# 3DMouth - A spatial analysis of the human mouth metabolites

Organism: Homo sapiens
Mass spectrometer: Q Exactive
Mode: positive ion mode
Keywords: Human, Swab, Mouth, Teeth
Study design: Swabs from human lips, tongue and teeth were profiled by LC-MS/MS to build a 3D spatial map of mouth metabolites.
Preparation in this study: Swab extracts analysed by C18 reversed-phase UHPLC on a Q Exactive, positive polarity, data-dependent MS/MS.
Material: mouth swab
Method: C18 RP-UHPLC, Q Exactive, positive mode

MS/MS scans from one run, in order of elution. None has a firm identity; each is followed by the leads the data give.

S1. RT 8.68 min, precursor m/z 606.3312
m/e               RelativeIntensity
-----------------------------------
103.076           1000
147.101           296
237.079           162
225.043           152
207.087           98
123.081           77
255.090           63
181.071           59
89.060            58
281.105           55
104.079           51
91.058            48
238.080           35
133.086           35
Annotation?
Candidate ion formulas, none certain: C29H52NO10S+ (score 0.16, explains 96%). Fragments with one fitting formula: 89.060 C4H9O2+.

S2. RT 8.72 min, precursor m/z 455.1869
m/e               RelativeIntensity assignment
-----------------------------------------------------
455.188           1000              C20H32NaO10+ precursor
103.076           104               C5H11O2+
237.079           43                C12H13O5+
225.042           21                C10H9O6+
147.102           9                 C7H15O3+
147.047           8
238.084           7
95.016            7
255.090           7                 C12H15O6+
89.061            6                 C4H9O2+
104.080           6
227.025           5
Which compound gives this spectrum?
Tentatively 1,4,7,14,17,20-hexaoxacyclohexacosane-8,13,21,26-tetrone, O=C1CCCCC(=O)OCCOCCOC(=O)CCCCC(=O)OCCOCCO1 (C20H32O10, [M+Na]+). Likely class: Carboxylic acids and derivatives. Another ion of the same compound would help confirm this. Estimated probability 0.59.

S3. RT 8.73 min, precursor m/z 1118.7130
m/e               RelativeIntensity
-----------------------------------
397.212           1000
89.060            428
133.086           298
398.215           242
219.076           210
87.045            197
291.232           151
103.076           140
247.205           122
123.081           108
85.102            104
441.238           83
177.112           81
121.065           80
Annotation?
Fragments with one fitting formula: 89.060 C4H9O2+, 87.045 C4H7O2+, 85.102 C6H13+. Commonly read as 89.060 (polyethylene glycol unit), though other structures fit.

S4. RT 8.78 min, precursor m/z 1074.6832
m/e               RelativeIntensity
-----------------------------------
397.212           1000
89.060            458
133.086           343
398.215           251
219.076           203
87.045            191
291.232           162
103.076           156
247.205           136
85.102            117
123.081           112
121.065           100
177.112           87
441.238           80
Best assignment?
Fragments with one fitting formula: 89.060 C4H9O2+, 87.045 C4H7O2+, 85.102 C6H13+. Commonly read as 89.060 (polyethylene glycol unit), though other structures fit.

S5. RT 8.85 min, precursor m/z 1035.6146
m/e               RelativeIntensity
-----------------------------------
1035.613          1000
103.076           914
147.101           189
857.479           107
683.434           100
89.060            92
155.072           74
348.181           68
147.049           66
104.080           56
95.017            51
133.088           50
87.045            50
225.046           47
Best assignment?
Fragments with one fitting formula: 89.060 C4H9O2+, 87.045 C4H7O2+.

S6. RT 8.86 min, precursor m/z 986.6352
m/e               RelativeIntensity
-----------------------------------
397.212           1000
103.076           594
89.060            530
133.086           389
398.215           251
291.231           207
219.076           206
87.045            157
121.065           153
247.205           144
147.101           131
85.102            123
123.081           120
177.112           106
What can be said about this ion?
Fragments with one fitting formula: 89.060 C4H9O2+, 87.045 C4H7O2+, 85.102 C6H13+. Commonly read as 89.060 (polyethylene glycol unit), though other structures fit.

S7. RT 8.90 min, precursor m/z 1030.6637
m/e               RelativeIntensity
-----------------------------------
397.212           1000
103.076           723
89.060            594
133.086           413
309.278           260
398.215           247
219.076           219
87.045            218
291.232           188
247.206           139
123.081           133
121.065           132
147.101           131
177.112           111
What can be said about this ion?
Fragments with one fitting formula: 89.060 C4H9O2+, 87.045 C4H7O2+. Commonly read as 89.060 (polyethylene glycol unit), though other structures fit.

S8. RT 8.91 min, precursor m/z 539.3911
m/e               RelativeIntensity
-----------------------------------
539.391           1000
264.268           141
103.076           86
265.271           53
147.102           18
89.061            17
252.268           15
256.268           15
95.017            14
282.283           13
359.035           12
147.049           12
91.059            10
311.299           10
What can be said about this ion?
Composition C29H56NaO7+; not identified further. Another ion of the same compound would help confirm this.
